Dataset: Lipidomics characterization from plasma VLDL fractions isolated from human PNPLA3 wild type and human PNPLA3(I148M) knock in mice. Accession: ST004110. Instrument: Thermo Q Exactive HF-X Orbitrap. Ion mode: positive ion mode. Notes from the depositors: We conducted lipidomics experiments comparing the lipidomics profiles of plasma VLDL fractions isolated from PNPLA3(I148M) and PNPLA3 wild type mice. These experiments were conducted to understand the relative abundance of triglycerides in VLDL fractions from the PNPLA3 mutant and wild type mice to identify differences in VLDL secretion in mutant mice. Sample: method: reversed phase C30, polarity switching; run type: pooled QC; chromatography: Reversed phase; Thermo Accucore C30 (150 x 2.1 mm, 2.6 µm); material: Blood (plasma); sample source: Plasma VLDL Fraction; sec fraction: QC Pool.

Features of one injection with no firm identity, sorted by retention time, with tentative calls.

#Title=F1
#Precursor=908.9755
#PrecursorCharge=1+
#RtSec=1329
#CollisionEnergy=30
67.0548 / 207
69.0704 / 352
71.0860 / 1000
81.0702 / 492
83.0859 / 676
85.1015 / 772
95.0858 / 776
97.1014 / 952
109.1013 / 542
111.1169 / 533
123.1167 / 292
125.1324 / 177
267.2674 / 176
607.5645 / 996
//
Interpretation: By mass alone: 125.1324 C9H17+, 123.1167 C9H15+, 111.1169 C8H15+, 109.1013 C8H13+, 97.1014 C7H13+, 95.0858 C7H11+, 85.1015 C6H13+, 83.0859 C6H11+, 81.0702 C6H9+, 71.0860 C5H11+, 69.0704 C5H9+, 67.0548 C5H7+. The spectrum may be mixed.

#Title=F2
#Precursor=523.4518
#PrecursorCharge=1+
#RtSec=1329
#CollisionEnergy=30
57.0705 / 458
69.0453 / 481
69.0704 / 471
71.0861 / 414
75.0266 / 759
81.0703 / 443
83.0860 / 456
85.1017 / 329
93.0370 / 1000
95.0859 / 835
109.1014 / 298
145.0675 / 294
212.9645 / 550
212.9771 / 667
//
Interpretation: By mass alone: 109.1014 C8H13+, 95.0859 C7H11+, 85.1017 C6H13+, 83.0860 C6H11+, 81.0703 C6H9+, 69.0704 C5H9+, 69.0453 C3H5N2+.

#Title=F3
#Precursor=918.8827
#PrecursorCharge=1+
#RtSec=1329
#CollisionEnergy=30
67.0547 / 188 [C5H7+]
69.0704 / 460 [C5H9+]
71.0860 / 1000 [C5H11+]
81.0703 / 370 [C6H9+]
83.0859 / 771 [C6H11+]
85.1015 / 761 [C6H13+]
95.0858 / 490 [C7H11+]
97.1014 / 769 [C7H13+]
99.1170 / 116 [C7H15+]
109.1013 / 326 [C8H13+]
111.1168 / 386 [C8H15+]
121.1011 / 126 [C9H13+]
123.1169 / 158 [C9H15+]
125.1324 / 126 [C9H17+]
//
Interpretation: Tentative composition C59H116NO5+.

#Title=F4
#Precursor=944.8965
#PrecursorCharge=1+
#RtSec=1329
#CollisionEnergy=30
67.0548 / 270 [C5H7+]
69.0703 / 636 [C5H9+]
71.0860 / 704 [C5H11+]
75.0266 / 315
81.0703 / 634 [C6H9+]
83.0858 / 908 [C6H11+]
85.1015 / 452 [C6H13+]
93.0371 / 257
95.0857 / 684 [C7H11+]
97.1015 / 1000 [C7H13+]
109.1013 / 384 [C8H13+]
111.1169 / 457 [C8H15+]
123.1169 / 250 [C9H15+]
125.1324 / 183 [C9H17+]
//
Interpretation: Tentative composition C61H118NO5+.

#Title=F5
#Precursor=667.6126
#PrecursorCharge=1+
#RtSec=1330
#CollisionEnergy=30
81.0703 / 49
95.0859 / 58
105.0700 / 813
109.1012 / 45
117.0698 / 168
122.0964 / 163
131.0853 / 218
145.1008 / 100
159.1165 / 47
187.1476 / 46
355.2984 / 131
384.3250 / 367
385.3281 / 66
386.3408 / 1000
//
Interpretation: By mass alone: 131.0853 C10H11+, 122.0964 C8H12N+, 117.0698 C9H9+, 105.0700 C8H9+, 95.0859 C7H11+.

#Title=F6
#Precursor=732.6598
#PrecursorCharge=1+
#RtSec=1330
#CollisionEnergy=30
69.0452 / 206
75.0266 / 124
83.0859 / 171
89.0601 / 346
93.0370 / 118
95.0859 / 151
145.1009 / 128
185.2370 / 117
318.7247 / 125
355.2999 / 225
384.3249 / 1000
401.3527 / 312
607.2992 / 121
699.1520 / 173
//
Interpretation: By mass alone: 145.1009 C11H13+, 95.0859 C7H11+, 89.0601 C4H9O2+, 83.0859 C6H11+, 69.0452 C3H5N2+. Often a marker: 89.0601 (polyethylene glycol unit); isomers are possible. Tentative formulas, best first: C45H86N3O4+ (score 0.50, explains 51%).

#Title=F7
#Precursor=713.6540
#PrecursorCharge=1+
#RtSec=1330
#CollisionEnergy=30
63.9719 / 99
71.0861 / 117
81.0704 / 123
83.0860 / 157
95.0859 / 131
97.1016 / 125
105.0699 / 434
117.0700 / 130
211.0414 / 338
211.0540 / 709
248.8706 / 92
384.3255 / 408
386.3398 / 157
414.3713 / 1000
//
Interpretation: By mass alone: 117.0700 C9H9+, 105.0699 C8H9+, 97.1016 C7H13+, 95.0859 C7H11+, 83.0860 C6H11+, 81.0704 C6H9+.

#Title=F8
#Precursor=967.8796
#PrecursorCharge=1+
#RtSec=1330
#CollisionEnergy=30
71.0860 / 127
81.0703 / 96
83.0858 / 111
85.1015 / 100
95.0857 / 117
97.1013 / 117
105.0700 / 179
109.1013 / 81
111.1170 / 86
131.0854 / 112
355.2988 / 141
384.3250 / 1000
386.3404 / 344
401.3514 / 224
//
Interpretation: By mass alone: 131.0854 C10H11+, 111.1170 C8H15+, 109.1013 C8H13+, 105.0700 C8H9+, 97.1013 C7H13+, 95.0857 C7H11+, 85.1015 C6H13+, 83.0858 C6H11+, 81.0703 C6H9+, 71.0860 C5H11+.

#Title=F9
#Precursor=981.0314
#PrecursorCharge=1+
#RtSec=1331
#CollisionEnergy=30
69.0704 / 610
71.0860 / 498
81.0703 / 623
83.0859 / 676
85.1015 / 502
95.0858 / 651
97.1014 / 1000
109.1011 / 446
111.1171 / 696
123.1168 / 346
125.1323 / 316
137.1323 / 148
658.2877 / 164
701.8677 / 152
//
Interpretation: By mass alone: 137.1323 C10H17+, 125.1323 C9H17+, 123.1168 C9H15+, 111.1171 C8H15+, 109.1011 C8H13+, 97.1014 C7H13+, 95.0858 C7H11+, 85.1015 C6H13+, 83.0859 C6H11+, 81.0703 C6H9+, 71.0860 C5H11+, 69.0704 C5H9+.

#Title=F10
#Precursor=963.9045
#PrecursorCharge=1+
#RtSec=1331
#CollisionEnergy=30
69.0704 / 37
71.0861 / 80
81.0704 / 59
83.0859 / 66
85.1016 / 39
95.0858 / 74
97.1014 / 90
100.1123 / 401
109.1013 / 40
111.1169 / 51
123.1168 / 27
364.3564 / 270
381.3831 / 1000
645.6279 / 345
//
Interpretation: By mass alone: 111.1169 C8H15+, 100.1123 C6H14N+, 97.1014 C7H13+, 95.0858 C7H11+, 83.0859 C6H11+, 81.0704 C6H9+, 71.0861 C5H11+.

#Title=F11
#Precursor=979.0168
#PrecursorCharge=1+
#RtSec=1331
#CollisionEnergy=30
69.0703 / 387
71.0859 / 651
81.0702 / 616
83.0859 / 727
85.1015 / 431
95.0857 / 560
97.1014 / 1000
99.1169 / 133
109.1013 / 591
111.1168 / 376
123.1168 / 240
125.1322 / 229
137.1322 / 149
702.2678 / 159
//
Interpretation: By mass alone: 137.1322 C10H17+, 125.1322 C9H17+, 123.1168 C9H15+, 111.1168 C8H15+, 109.1013 C8H13+, 99.1169 C7H15+, 97.1014 C7H13+, 95.0857 C7H11+, 85.1015 C6H13+, 83.0859 C6H11+, 81.0702 C6H9+, 71.0859 C5H11+, 69.0703 C5H9+.

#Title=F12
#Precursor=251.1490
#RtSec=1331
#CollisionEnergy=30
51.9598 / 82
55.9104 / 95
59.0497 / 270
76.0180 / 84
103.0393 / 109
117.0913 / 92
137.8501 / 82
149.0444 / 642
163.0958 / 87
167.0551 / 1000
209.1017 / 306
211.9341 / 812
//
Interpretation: Reads as siloxane background ion.

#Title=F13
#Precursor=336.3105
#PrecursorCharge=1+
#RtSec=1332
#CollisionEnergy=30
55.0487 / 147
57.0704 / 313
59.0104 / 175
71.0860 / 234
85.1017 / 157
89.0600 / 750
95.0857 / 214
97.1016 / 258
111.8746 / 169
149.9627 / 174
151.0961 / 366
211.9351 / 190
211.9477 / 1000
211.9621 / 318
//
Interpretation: Tentative composition C18H42NO4+. Much of the strong signal is not assigned to this ion.

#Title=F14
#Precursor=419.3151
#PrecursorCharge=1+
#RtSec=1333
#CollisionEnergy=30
55.0549 / 109 [C4H7+]
57.0705 / 669 [C4H9+]
69.0703 / 183 [C5H9+]
71.0860 / 1000 [C5H11+]
83.0859 / 188 [C6H11+]
85.1014 / 415 [C6H13+]
95.0856 / 142 [C7H11+]
97.1014 / 134 [C7H13+]
98.8706 / 111
109.1012 / 130 [C8H13+]
149.0229 / 653 [C8H5O3+]
211.2015 / 891
211.2137 / 192
405.7889 / 114
//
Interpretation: C26H43O4+; most likely C26H42O4 as [M+H]+. No structure assigned.
Chance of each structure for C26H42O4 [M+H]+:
  44% Maxacalcitol, C=C1C(=CC=C2CCCC3(C)C2CCC3C(C)OCCC(C)(C)O)CC(O)CC1O
  56% not listed

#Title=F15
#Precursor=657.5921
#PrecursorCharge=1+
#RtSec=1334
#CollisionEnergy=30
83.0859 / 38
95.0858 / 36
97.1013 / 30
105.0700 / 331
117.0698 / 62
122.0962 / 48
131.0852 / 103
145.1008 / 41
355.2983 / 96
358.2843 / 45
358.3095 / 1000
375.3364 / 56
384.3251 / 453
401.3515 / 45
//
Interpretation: Tentative composition C42H77N2O3+.

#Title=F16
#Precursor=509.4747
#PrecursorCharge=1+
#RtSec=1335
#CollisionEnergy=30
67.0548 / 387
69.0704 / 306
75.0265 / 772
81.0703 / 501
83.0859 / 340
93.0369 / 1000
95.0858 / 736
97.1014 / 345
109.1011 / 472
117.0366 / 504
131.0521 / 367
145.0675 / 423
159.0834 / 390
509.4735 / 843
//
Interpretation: By mass alone: 109.1011 C8H13+, 97.1014 C7H13+, 95.0858 C7H11+, 83.0859 C6H11+, 81.0703 C6H9+, 69.0704 C5H9+, 67.0548 C5H7+. Tentative formulas, best first: C33H65OS+ (score 0.37, explains 82%).

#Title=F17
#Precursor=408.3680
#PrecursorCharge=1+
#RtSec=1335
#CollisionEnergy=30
59.0163 / 99
69.0703 / 139 [C5H9+]
81.0191 / 146 [CH5O4+]
88.0556 / 93
89.0600 / 1000
92.9218 / 87
95.0860 / 96 [C7H11+]
107.0705 / 125 [C4H11O3+]
133.0858 / 520
151.0961 / 91 [C6H15O4+]
195.1228 / 427 [C8H19O5+]
201.8121 / 105
250.1770 / 121
319.7113 / 106
//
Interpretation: C22H50NO5+; most likely C22H46O5 as [M+NH4]+. No structure assigned. Likely class: Organooxygen compounds. A better scan would help confirm this. The spectrum may be mixed.
Chance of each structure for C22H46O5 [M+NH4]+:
  24% 2-[2-[2-(2-tetradecoxyethoxy)ethoxy]ethoxy]ethanol, CCCCCCCCCCCCCCOCCOCCOCCOCCO
  76% not listed

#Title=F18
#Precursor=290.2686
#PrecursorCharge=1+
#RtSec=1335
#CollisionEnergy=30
73.9070 / 51
74.0605 / 77 [C3H8NO+]
74.9701 / 46
100.0513 / 48
122.0812 / 50 [C4H12NO3+]
134.9007 / 47
194.8473 / 54
194.9150 / 47
214.2688 / 71
242.2471 / 375 [C15H32NO+ (CH4O2 lost)]
261.0917 / 47
274.0330 / 53
279.0924 / 46
290.2681 / 1000 [C16H36NO3+ (precursor)]
//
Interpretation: Tentative composition C16H36NO3+.

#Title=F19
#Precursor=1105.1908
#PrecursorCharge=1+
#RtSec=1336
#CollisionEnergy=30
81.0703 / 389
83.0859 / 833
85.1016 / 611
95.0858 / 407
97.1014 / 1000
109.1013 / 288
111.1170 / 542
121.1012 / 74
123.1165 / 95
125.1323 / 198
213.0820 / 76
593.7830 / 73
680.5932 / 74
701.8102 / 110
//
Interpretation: By mass alone: 125.1323 C9H17+, 123.1165 C9H15+, 121.1012 C9H13+, 111.1170 C8H15+, 109.1013 C8H13+, 97.1014 C7H13+, 95.0858 C7H11+, 85.1016 C6H13+, 83.0859 C6H11+, 81.0703 C6H9+.

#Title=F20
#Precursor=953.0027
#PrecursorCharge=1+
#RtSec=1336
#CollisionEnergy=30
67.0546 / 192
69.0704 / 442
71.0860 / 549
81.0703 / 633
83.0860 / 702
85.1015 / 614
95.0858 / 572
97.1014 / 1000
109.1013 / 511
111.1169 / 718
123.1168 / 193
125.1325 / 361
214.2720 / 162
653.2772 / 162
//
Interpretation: By mass alone: 125.1325 C9H17+, 123.1168 C9H15+, 111.1169 C8H15+, 109.1013 C8H13+, 97.1014 C7H13+, 95.0858 C7H11+, 85.1015 C6H13+, 83.0860 C6H11+, 81.0703 C6H9+, 71.0860 C5H11+, 69.0704 C5H9+, 67.0546 C5H7+.

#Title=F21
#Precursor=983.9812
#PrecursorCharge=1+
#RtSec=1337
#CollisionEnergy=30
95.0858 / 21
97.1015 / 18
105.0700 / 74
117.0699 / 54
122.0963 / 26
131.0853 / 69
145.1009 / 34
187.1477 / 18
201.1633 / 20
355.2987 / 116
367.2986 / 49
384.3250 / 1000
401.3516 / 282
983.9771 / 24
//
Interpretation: By mass alone: 131.0853 C10H11+, 117.0699 C9H9+, 105.0700 C8H9+. The spectrum may be mixed.

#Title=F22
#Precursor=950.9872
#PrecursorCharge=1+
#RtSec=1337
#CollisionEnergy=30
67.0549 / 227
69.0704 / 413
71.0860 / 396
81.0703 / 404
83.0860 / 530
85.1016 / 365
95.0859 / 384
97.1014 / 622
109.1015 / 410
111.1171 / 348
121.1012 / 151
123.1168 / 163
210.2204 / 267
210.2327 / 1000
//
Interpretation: By mass alone: 123.1168 C9H15+, 121.1012 C9H13+, 111.1171 C8H15+, 109.1015 C8H13+, 97.1014 C7H13+, 95.0859 C7H11+, 85.1016 C6H13+, 83.0860 C6H11+, 81.0703 C6H9+, 71.0860 C5H11+, 69.0704 C5H9+.

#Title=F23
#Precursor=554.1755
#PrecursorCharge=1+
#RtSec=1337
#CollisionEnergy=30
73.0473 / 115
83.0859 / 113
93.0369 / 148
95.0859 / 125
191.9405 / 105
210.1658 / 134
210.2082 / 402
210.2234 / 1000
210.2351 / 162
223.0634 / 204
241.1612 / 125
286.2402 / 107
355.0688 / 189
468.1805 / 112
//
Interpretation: Reads as siloxane background ion. A better scan would help confirm this. The spectrum may be mixed.

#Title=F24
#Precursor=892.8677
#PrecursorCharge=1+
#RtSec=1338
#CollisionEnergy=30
67.0547 / 59 [C5H7+]
69.0703 / 156 [C5H9+]
71.0860 / 1000 [C5H11+]
81.0704 / 163 [C6H9+]
83.0859 / 216 [C6H11+]
85.1015 / 700 [C6H13+]
95.0858 / 189 [C7H11+]
97.1014 / 250 [C7H13+]
99.1171 / 109 [C7H15+]
109.1013 / 130 [C8H13+]
111.1168 / 120 [C8H15+]
123.1166 / 52 [C9H15+]
135.1169 / 49 [C10H15+]
149.1322 / 55 [C11H17+]
//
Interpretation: Tentative composition C57H114NO5+.

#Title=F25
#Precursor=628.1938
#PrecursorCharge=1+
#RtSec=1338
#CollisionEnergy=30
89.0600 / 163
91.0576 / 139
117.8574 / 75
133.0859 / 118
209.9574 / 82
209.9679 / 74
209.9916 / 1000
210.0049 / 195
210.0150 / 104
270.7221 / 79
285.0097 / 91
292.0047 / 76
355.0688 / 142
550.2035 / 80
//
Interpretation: By mass alone: 133.0859 C6H13O3+, 89.0600 C4H9O2+. Often a marker: 89.0600 (polyethylene glycol unit); isomers are possible.

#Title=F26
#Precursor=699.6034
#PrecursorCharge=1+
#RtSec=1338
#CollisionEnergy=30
95.0858 / 104 [C7H11+]
105.0700 / 871 [C8H9+]
117.0701 / 116 [C9H9+]
120.0808 / 90 [C8H10N+]
122.0964 / 471 [C8H12N+]
131.0853 / 217 [C10H11+]
210.1778 / 431
210.1912 / 141
355.2979 / 200
382.3103 / 143 [C26H40NO+]
384.3248 / 1000
400.3200 / 634
401.3517 / 90
417.3466 / 347
//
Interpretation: Tentative composition C44H79N2O4+.
Chance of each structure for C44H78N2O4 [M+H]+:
  15% CCCCCCC(O)CC=CCCCCCCCC(=O)NCc1cccc(CNC(=O)CCCCCCCCCCC(O)CCCCCC)c1 (in silico)
  85% not listed

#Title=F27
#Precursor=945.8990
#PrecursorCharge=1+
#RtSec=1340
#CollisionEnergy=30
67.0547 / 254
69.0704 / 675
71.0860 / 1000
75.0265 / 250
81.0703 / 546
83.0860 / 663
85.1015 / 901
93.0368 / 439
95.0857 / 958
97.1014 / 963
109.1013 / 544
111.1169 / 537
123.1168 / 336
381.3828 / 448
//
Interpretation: By mass alone: 123.1168 C9H15+, 111.1169 C8H15+, 109.1013 C8H13+, 97.1014 C7H13+, 95.0857 C7H11+, 85.1015 C6H13+, 83.0860 C6H11+, 81.0703 C6H9+, 71.0860 C5H11+, 69.0704 C5H9+, 67.0547 C5H7+.

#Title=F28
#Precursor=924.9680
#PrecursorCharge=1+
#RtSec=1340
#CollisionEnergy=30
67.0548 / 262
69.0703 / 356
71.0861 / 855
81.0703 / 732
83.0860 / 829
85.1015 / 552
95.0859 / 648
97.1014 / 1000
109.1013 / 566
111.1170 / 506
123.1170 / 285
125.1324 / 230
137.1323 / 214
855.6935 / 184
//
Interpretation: By mass alone: 137.1323 C10H17+, 125.1324 C9H17+, 123.1170 C9H15+, 111.1170 C8H15+, 109.1013 C8H13+, 97.1014 C7H13+, 95.0859 C7H11+, 85.1015 C6H13+, 83.0860 C6H11+, 81.0703 C6H9+, 71.0861 C5H11+, 69.0703 C5H9+.

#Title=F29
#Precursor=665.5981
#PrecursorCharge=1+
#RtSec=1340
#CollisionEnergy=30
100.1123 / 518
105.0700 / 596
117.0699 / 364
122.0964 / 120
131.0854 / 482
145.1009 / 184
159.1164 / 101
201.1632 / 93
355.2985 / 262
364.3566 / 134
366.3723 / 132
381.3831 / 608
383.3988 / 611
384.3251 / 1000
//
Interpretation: By mass alone: 145.1009 C11H13+, 131.0854 C10H11+, 122.0964 C8H12N+, 117.0699 C9H9+, 105.0700 C8H9+, 100.1123 C6H14N+. The spectrum may be mixed.
